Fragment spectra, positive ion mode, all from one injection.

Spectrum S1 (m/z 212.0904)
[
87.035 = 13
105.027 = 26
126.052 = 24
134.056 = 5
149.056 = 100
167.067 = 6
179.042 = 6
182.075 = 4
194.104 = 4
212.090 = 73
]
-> C10H14NO4+; most likely C10H10O4 as [M+NH4]+. No structure assigned. Some main peaks are unassigned, so the spectrum may be mixed. Elutes at 31 s.

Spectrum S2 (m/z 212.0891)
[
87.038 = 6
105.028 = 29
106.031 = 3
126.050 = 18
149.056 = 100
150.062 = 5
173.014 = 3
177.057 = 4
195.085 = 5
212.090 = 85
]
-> C10H14NO4+; most likely C10H10O4 as [M+NH4]+. No structure assigned. Some main peaks are unassigned, so the spectrum may be mixed. Elutes at 31 s.

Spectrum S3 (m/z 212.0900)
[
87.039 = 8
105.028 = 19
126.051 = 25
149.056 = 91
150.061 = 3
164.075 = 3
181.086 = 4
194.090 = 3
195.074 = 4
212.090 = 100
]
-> C10H14NO4+; most likely C10H10O4 as [M+NH4]+. No structure assigned. Some main peaks are unassigned, so the spectrum may be mixed. Elutes at 32 s.

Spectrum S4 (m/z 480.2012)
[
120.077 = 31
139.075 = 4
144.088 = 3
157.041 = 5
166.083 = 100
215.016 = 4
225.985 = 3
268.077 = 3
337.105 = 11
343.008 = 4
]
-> No confident formula. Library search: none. Elutes at 36 s.

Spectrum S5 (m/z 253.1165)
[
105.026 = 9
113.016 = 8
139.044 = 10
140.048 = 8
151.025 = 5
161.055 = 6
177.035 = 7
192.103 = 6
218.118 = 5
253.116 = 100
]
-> Ion formula probably C12H17N2O4+. A better scan would help confirm this. Elutes at 43 s.

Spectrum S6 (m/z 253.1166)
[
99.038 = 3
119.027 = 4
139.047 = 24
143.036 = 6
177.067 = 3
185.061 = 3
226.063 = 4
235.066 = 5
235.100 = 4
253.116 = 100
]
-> Ion formula probably C12H17N2O4+. A better scan would help confirm this. Elutes at 44 s.

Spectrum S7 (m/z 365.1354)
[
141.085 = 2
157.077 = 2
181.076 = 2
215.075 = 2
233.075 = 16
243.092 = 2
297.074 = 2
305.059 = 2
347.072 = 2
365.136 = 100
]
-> Ion formula probably C20H22NaO5+. This ion alone may not settle the call. Elutes at 61 s.

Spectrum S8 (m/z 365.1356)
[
157.081 = 6
169.045 = 2 (C6H10NaO4+)
204.071 = 2
205.087 = 2 (C12H13O3+)
219.006 = 2
233.078 = 18
243.100 = 2
279.069 = 2
281.147 = 4
365.134 = 100 (C20H22NaO5+ (precursor))
]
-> Tentatively Di(propylene glycol) dibenzoate, CC(COCC(C)OC(=O)c1ccccc1)OC(=O)c1ccccc1 or a related isomer (C20H22O5, [M+Na]+). This ion alone may not settle the call. Elutes at 63 s.

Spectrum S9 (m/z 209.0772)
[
105.029 = 22 (C5H6NaO+)
121.061 = 6 (C6H10NaO+ loss of C3H4O3)
129.021 = 8
149.057 = 100 (C7H10NaO2+ loss of C2H4O2)
154.999 = 6
162.088 = 9
172.951 = 12
174.052 = 7
191.063 = 5
209.077 = 52 (C9H14NaO4+ (precursor))
]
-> Ion formula probably C9H14NaO4+. A better scan would help confirm this. Elutes at 65 s.

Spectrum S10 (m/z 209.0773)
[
105.028 = 20
122.086 = 5
125.981 = 5
135.074 = 8
139.053 = 6
149.056 = 100 (C7H10NaO2+ loss of C2H4O2)
150.061 = 5
180.069 = 9
209.077 = 69 (C9H14NaO4+ (precursor))
]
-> Ion formula probably C9H14NaO4+. A better scan would help confirm this. Elutes at 65 s.

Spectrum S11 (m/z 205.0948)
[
123.076 = 4
144.070 = 6
146.055 = 8
164.097 = 5
182.982 = 3
185.081 = 4
187.092 = 3
187.915 = 6
188.068 = 100 (C11H10NO2+ loss of NH3)
189.072 = 11
]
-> [M+H]+ of C11H12N2O2, probably Tryptophan, NC(Cc1c[nH]c2ccccc12)C(=O)O. A better scan would help confirm this. Elutes at 72 s.
Chance of each structure for C11H12N2O2 [M+H]+: Tryptophan, NC(Cc1c[nH]c2ccccc12)C(=O)O: 0.89 | not listed: 0.11

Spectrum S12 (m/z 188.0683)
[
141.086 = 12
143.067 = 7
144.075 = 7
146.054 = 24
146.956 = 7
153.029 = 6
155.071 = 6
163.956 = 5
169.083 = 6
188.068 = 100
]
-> The ion is C11H10NO2+. A better scan would help confirm this. Elutes at 73 s.

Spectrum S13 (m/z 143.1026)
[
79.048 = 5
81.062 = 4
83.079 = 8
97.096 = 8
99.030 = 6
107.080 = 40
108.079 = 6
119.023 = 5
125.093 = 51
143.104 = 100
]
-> Ion formula probably C6H16NaO2+. This ion alone may not settle the call. Elutes at 83 s.

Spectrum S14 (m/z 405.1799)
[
163.073 = 16
199.059 = 34
217.072 = 25
245.067 = 64
246.068 = 15
263.078 = 100 (C16H11N2O2+)
264.083 = 12
303.087 = 27
315.106 = 14
359.169 = 51
]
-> Ion formula probably C24H25N2O4+. A better scan would help confirm this. Elutes at 88 s.

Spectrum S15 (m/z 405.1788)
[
199.059 = 19
217.076 = 21 (C15H9N2+)
227.062 = 8
235.079 = 9
245.068 = 100 (C16H9N2O+)
263.081 = 29 (C16H11N2O2+)
303.087 = 8
343.126 = 6
359.168 = 13
371.099 = 6
]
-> Ion formula probably C24H25N2O4+. A better scan would help confirm this. Elutes at 90 s.

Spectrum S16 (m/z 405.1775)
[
183.098 = 14
199.060 = 25
217.071 = 25
245.068 = 100 (C16H9N2O+)
263.079 = 69 (C16H11N2O2+)
264.073 = 13
303.082 = 15
341.163 = 11 (C23H21N2O+ loss of CH2O2 + H2O)
359.182 = 15
360.185 = 13
]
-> Ion formula probably C24H25N2O4+. A better scan would help confirm this. Elutes at 91 s.

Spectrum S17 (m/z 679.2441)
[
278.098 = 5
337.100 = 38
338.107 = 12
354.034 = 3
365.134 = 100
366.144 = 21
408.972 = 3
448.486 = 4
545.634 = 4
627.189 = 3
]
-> No confident formula. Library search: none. Elutes at 110 s.

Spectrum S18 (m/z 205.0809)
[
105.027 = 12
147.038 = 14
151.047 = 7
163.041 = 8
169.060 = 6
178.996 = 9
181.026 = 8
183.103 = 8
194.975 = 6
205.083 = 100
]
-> Ion formula probably C10H14NaO3+. A better scan would help confirm this. Elutes at 119 s.

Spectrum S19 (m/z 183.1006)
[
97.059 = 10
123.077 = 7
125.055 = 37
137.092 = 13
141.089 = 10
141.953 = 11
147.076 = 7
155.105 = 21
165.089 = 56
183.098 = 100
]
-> Precursor loses H2O to 165.089, CO to 155.105, C2H2O to 141.089. No confident formula. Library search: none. Elutes at 121 s.

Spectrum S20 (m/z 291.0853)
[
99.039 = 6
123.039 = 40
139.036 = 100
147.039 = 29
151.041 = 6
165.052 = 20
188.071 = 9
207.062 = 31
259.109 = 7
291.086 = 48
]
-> The ion is C15H15O6+. A better scan would help confirm this. Some main peaks are unassigned, so the spectrum may be mixed. Elutes at 122 s.

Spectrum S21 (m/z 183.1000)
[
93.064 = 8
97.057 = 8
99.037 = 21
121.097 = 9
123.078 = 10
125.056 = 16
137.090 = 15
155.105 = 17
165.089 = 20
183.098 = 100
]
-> Precursor loses H2O to 165.089, CO to 155.105, C2H4O2 to 123.078. No confident formula. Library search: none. Elutes at 122 s.

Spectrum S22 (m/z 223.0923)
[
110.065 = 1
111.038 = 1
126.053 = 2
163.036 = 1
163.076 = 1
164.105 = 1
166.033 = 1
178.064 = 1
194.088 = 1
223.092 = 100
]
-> Ion formula probably C10H16NaO4+. A better scan would help confirm this. Elutes at 123 s.

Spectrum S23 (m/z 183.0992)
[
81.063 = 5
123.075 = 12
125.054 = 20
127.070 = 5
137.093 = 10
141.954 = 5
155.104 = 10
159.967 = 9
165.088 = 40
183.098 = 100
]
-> Precursor loses H2O to 165.088, CO to 155.104, CH2O2 to 137.093. Tentative formulas, best first: C5H15N2O5+, score 0.30. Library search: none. Elutes at 123 s.

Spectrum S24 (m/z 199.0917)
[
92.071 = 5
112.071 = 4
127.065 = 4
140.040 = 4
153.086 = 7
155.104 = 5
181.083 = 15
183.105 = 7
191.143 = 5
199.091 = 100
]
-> Precursor loses CH2O2 to 153.086. Low-mass fragments fit 92.071 C3H10NO2+. No confident formula. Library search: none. Elutes at 123 s.

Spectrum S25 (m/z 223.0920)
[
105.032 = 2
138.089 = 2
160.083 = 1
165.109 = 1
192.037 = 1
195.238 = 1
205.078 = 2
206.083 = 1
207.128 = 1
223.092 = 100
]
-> Ion formula probably C10H16NaO4+. A better scan would help confirm this. Elutes at 124 s.

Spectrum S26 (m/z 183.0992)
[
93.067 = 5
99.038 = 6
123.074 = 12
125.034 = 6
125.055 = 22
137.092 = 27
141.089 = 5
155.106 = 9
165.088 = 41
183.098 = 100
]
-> Precursor loses H2O to 165.088, C2H2O to 141.089. Tentative formulas, best first: C8H16NaO3+, score 0.17. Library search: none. Elutes at 124 s.

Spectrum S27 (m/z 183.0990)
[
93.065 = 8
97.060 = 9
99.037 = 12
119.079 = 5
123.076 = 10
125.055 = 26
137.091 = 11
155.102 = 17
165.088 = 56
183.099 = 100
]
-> Ion formula probably C10H15O3+. Elutes at 126 s.

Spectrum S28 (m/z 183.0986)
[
99.041 = 17 (C3H8NaO2+ loss of C5H8O)
119.083 = 7
123.075 = 30
125.054 = 29
137.094 = 16 (C7H14NaO+ loss of CH2O2)
141.088 = 7 (C6H14NaO2+ loss of C2H2O)
147.077 = 6
155.109 = 10
165.088 = 67 (C8H14NaO2+ loss of H2O)
183.099 = 100 (C8H16NaO3+ (precursor))
]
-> Ion formula probably C8H16NaO3+. This ion alone may not settle the call. Elutes at 128 s.

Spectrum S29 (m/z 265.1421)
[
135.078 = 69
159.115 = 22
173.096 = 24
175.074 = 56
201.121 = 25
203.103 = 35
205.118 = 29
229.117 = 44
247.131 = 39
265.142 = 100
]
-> C15H21O4+; most likely C15H20O4 as [M+H]+. No structure assigned. Some main peaks are unassigned, so the spectrum may be mixed. Elutes at 128 s.

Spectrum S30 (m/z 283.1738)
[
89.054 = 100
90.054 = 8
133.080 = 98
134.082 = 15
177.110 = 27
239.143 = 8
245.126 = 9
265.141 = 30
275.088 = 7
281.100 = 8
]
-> The ion is C12H27O7+. A better scan would help confirm this. Some main peaks are unassigned, so the spectrum may be mixed. Elutes at 131 s.

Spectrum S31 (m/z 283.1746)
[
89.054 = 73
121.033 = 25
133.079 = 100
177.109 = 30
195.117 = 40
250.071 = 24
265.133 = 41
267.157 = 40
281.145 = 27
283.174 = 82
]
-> The ion is C12H27O7+. A better scan would help confirm this. Elutes at 132 s.

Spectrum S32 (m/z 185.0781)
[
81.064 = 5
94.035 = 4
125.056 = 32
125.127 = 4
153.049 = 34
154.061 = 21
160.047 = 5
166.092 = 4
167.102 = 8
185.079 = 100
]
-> Ion formula probably C7H14NaO4+. A better scan would help confirm this. Elutes at 133 s.

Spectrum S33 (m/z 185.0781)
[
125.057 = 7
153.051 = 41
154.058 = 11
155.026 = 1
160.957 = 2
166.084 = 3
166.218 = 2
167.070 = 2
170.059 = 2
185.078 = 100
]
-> The ion is C9H13O4+. Elutes at 133 s.

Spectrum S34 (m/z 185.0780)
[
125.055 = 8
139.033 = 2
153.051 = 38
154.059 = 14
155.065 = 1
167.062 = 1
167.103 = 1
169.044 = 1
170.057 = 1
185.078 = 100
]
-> The ion is C9H13O4+. Elutes at 136 s.

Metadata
Species: Homo sapiens
Instrument: maXis
Material: skin
Clinical group: healthy
Study: DrugMetabolism
